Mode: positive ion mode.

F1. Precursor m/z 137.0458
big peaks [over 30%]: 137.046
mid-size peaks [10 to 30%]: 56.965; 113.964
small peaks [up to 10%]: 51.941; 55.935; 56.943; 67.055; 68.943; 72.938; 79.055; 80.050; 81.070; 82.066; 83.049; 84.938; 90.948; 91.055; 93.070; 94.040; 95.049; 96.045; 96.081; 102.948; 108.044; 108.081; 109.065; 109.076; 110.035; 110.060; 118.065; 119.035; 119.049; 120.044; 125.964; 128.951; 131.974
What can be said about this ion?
The ion is C5H5N4O+. RT = 366 s

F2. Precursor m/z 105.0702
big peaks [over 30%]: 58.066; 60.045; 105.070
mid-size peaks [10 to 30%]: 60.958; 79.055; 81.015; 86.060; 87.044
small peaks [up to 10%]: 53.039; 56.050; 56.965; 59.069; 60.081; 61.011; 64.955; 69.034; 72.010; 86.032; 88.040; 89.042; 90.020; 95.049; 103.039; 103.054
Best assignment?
The ion is C8H9+. May be an in-source fragment. Much of the strong signal is not assigned to this ion. RT = 366 s

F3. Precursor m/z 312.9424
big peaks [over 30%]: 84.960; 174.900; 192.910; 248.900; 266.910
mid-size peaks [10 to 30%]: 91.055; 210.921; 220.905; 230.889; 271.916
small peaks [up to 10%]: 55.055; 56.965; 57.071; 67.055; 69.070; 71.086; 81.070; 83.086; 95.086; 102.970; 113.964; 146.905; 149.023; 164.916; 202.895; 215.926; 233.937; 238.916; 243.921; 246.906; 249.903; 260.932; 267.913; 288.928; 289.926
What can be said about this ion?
Reads as inorganic or metal-containing ion. Confidence 0.80. RT = 367 s

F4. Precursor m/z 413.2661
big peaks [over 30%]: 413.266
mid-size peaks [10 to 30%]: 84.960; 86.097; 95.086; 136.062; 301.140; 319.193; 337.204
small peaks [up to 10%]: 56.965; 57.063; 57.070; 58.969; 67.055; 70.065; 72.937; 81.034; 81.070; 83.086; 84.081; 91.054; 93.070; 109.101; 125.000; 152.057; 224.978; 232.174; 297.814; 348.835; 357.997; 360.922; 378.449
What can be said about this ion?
Small ions: 109.101 C8H13+, 95.086 C7H11+, 93.070 C7H9+, 91.054 C7H7+, 86.097 C5H12N+, 84.081 C5H10N+, 83.086 C6H11+, 81.070 C6H9+, 81.034 C5H5O+, 70.065 C4H8N+, 67.055 C5H7+, 57.070 C4H9+. Possible markers: 91.054 (benzyl or tropylium), 86.097 (leucine or isoleucine immonium), 84.081 (lysine or pipecolate immonium). RT = 367 s

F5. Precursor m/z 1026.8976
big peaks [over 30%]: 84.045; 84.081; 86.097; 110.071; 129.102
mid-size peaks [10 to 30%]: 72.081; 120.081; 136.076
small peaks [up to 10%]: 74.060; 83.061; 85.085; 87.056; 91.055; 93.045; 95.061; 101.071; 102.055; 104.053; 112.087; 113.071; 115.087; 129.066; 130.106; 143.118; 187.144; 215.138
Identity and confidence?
Small ions: 120.081 C8H10N+, 110.071 C5H8N3+, 102.055 C4H8NO2+, 101.071 C4H9N2O+, 91.055 C7H7+, 87.056 C3H7N2O+, 86.097 C5H12N+, 84.081 C5H10N+, 84.045 C4H6NO+, 83.061 C4H7N2+, 74.060 C3H8NO+, 72.081 C4H10N+. Possible markers: 120.081 (phenylalanine immonium), 110.071 (histidine immonium), 86.097 (leucine or isoleucine immonium). RT = 368 s

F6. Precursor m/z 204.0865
big peaks [over 30%]: 60.045 [C2H6NO+ (loss of C6H8O4)]
mid-size peaks [10 to 30%]: 113.964; 204.086 [C8H14NO5+ precursor]
small peaks [up to 10%]: 72.938; 81.034 [C5H5O+ (loss of C3H9NO4)]; 84.045 [C4H6NO+ (loss of C4H8O4)]; 84.960; 85.029 [C4H5O2+ (loss of C4H9NO3)]; 126.055 [C6H8NO2+ (loss of C2H6O3)]; 131.974; 154.990
Annotation?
The ion is C8H14NO5+. This scan alone may not settle the call. Confidence 0.97. RT = 368 s.
Possible structures (probability): 0.07 N-Acetyl-glucopyranosylamine, CC(=O)NC1OC(CO)C(O)C(O)C1O as [M+H-H2O]+; 0.03 CC1=NC2C(O1)OC(CO)C(O)C2O as [M+H]+; 0.03 CC(=O)NC1C2OCC(O2)C(O)C1O as [M+H]+; 0.87 not listed

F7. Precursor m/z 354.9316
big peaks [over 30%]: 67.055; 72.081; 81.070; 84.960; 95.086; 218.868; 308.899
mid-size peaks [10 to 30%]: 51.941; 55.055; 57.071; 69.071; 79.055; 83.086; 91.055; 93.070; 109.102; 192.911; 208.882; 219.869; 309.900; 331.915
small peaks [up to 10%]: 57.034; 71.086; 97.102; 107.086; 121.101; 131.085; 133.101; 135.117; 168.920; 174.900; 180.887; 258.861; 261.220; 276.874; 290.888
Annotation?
Reads as inorganic or metal-containing ion. This scan alone may not settle the call. Confidence 0.78. RT = 369 s

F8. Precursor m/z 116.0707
big peaks [over 30%]: 70.066 [C4H8N+ (loss of CH2O2)]; 72.081 [C4H10N+ (loss of CO2)]
mid-size peaks [10 to 30%]: 87.044 [C4H7O2+ (loss of CH3N)]; 116.071 [C5H10NO2+ precursor]
small peaks [up to 10%]: 55.055 [C4H7+ (loss of CH3NO2)]; 59.050 [C3H7O+ (loss of C2H3NO)]; 71.069; 72.938; 114.066; 114.091
Which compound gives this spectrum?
[M+H]+ of C5H9NO2; best candidate, uncertain: Proline, O=C(O)C1CCCN1. Likely class: Carboxylic acids and derivatives. Confidence 0.68. RT = 370 s.
Possible structures for C5H9NO2 [M+H]+ (probability): 0.68 Proline, O=C(O)C1CCCN1; 0.04 2-imino-3-methylbutanoic acid, CC(C)C(=N)C(=O)O; 0.03 2-(prop-1-enylamino)acetic acid, CC=CNCC(=O)O; 0.25 not listed

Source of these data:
Organism or sample type: Mus musculus
Mass spectrometer: Q Exactive Plus
Time: 17 days after infection
Material: liver
Treatment: infected, benznidazole
Health: acute Chagas disease
Method: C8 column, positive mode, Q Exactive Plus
Strain: C3H/HeJ
Data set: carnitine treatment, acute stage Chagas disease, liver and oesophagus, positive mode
